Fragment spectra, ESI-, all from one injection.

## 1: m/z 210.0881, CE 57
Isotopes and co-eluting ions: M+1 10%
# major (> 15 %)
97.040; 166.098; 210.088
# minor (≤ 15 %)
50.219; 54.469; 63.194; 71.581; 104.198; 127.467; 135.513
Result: Ion C9H12N3O3-, likely [M-H]- of C9H13N3O3; structure open. RT 2.2 min.
Peaks: 210.088: C9H12N3O3- precursor; 166.098: C8H12N3O- loss of CO2; 97.040: C4H5N2O-

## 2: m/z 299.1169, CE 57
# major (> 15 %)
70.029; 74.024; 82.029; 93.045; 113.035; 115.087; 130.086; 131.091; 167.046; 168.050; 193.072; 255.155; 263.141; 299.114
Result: Composition C14H20ClN2O3-; not identified further. Class: Carboxylic acids and derivatives. Another ion of the same compound would help confirm this. The spectrum may be mixed. RT 2.2 min.
Peaks: 299.114: C14H20ClN2O3- precursor; 193.072: C7H14ClN2O2-; 130.086: C6H12NO2-; 115.087: C5H11N2O-; 113.035: C4H5N2O2-; 93.045: C5H5N2-; 82.029: C4H4NO-; 74.024: C2H4NO2-; 70.029: C3H4NO-

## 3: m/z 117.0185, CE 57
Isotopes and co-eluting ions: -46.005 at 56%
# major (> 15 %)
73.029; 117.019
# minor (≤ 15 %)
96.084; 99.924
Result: Composition C4H5O4-; not identified further. A better scan would help confirm this. RT 2.4 min.
Peaks: 117.019: C4H5O4- precursor; 73.029: C3H5O2- loss of CO2

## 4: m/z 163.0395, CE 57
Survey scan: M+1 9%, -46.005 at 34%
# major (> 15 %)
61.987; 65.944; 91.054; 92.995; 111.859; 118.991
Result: Composition C9H7O3-; not identified further. RT 0.6 min.

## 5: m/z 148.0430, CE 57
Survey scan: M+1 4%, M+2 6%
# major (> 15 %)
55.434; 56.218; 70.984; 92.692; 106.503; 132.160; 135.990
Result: Best ion formula, uncertain: C5H8NO4-. The selected precursor is its M+2 isotope peak. RT 3.8 min.

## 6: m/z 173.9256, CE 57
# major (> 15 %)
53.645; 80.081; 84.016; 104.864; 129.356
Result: Likely metal adduct ion. A better scan would help confirm this. RT 0.4 min.

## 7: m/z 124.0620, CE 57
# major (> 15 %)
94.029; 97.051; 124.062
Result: Best ion formula, uncertain: C4H6N5-. A better scan would help confirm this. RT 1.9 min.

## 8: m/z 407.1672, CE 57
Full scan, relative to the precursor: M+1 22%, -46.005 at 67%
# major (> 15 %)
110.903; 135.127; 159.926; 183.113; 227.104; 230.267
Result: Precursor loses C6H12O6 to 227.104. Tentative formulas, best first: C16H27N2O10- (48% of fragment height). RT 1.9 min.

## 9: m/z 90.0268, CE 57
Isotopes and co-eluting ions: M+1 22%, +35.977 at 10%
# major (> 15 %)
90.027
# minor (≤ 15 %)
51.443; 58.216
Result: Best ion formula, uncertain: C3H5O3-. The selected precursor is its M+1 isotope peak. RT 0.9 min.

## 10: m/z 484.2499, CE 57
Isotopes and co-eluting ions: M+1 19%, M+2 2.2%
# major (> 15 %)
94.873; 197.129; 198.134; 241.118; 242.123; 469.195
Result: Best ion formula, uncertain: C22H35N4O8-. The selected precursor is its M+1 isotope peak. RT 1.7 min.

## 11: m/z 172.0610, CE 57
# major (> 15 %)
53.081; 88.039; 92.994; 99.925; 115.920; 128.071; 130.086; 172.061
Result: Ion C7H10NO4-, likely [M-H]- of C7H11NO4; structure open. RT 1.5 min.

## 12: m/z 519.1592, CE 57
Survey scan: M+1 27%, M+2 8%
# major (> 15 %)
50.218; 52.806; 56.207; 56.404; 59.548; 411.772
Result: Composition C20H31N4O8S2-; not identified further. Another ion of the same compound would help confirm this. Some main peaks are unassigned, so the spectrum may be mixed. RT 1.1 min.

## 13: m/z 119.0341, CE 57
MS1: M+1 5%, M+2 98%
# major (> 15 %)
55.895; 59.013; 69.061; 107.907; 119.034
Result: Best ion formula, uncertain: C4H7O4-. RT 3.3 min.

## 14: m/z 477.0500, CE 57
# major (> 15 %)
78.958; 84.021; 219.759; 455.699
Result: Likely inorganic or metal-containing ion. RT 3.1 min.

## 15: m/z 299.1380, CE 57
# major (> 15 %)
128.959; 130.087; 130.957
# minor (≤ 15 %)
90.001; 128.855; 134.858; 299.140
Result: Tentative formulas, best first: C17H19N2O3- (38% of fragment height). The spectrum may be mixed. RT 2.3 min.

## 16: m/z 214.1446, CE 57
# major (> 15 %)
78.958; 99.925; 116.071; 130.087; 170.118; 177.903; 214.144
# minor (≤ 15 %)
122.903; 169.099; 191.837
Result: Ion C11H20NO3-, likely [M-H]- of C11H21NO3; structure open. Class: Carboxylic acids and derivatives. A better scan would help confirm this. The spectrum may be mixed. RT 0.5 min.
Peaks: 214.144: C11H20NO3- precursor; 170.118: C9H16NO2- loss of C2H4O; 130.087: C6H12NO2- loss of C5H8O; 116.071: C5H10NO2- loss of C6H10O
Chance of each structure for C11H21NO3 [M-H]-: 0.07 4-methyl-2-(pentanoylamino)pentanoic acid, CCCCC(=O)NC(CC(C)C)C(=O)O (in silico); 0.04 Val-C6:0, CCCCCC(=O)NC(C(=O)O)C(C)C; 0.89 other

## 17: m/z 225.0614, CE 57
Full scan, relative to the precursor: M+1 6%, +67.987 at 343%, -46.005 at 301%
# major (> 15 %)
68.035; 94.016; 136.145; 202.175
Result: Best ion formula, uncertain: C7H13O8-. Some main peaks are unassigned, so the spectrum may be mixed. RT 2.0 min.

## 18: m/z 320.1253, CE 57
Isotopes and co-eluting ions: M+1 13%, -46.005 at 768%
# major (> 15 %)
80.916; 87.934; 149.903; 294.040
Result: Composition C15H18N3O5-; not identified further. Another ion of the same compound would help confirm this. Some main peaks are unassigned, so the spectrum may be mixed. RT 1.2 min.

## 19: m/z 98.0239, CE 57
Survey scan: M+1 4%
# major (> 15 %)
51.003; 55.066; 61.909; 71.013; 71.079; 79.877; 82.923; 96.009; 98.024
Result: Best ion formula, uncertain: C4H4NO2-. Another ion of the same compound would help confirm this. Some main peaks are unassigned, so the spectrum may be mixed. RT 0.5 min.

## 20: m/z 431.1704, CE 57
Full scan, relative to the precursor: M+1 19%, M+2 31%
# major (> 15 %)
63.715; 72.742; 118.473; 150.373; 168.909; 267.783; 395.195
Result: Composition C18H28ClN4O6-; not identified further. Another ion of the same compound would help confirm this. Some main peaks are unassigned, so the spectrum may be mixed. RT 2.2 min.

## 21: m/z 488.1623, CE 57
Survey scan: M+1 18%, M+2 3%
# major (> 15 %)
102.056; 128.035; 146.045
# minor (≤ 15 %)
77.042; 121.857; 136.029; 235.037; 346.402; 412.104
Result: Unknown. RT 2.9 min.

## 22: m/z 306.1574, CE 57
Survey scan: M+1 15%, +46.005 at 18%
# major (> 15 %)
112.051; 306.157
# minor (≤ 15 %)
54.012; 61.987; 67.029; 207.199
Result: No confident match or formula. RT 2.0 min.

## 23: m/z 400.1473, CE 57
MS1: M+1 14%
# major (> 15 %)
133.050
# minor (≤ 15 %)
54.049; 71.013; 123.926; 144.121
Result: Unassigned. RT 1.7 min.

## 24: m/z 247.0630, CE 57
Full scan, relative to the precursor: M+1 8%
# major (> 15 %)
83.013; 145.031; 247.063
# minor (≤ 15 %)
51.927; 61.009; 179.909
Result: Tentative formulas, best first: C10H15O5S- (75% of fragment height). RT 1.6 min.

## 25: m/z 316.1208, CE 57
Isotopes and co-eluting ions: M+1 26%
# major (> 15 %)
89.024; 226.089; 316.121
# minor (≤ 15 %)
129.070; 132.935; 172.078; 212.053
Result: Tentative formulas, best first: C14H22NO5S- (90% of fragment height). RT 1.0 min.

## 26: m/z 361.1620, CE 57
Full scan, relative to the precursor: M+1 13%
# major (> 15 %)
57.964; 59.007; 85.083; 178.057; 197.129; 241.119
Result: Tentative formulas, best first: C15H25N2O8- (58% of fragment height). RT 1.6 min.

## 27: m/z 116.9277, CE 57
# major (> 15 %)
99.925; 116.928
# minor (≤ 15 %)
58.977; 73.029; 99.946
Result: Likely inorganic or metal-containing ion. RT 2.5 min.

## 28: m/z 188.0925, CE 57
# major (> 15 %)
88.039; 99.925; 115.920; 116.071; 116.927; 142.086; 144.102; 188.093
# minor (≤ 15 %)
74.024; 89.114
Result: Composition C8H14NO4-; not identified further. Class: Carboxylic acids and derivatives. RT 2.6 min.
Peaks: 188.093: C8H14NO4- precursor; 144.102: C7H14NO2- loss of CO2; 142.086: C7H12NO2- loss of CH2O2; 116.071: C5H10NO2- loss of C3H4O2; 88.039: C3H6NO2-; 74.024: C2H4NO2-

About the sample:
Instrument: Thermo Q Exactive HF hybrid Orbitrap
Dose: 20 µM
Material: bacterial growth medium
Run type: medium control
Medium: Brain Heart Infusion
Sample metadata: sample source: bacterial growth media; chromatography: HILIC; ACQUITY UPLC BEH Amide (150 x 2.1mm,1.7um)
Dataset: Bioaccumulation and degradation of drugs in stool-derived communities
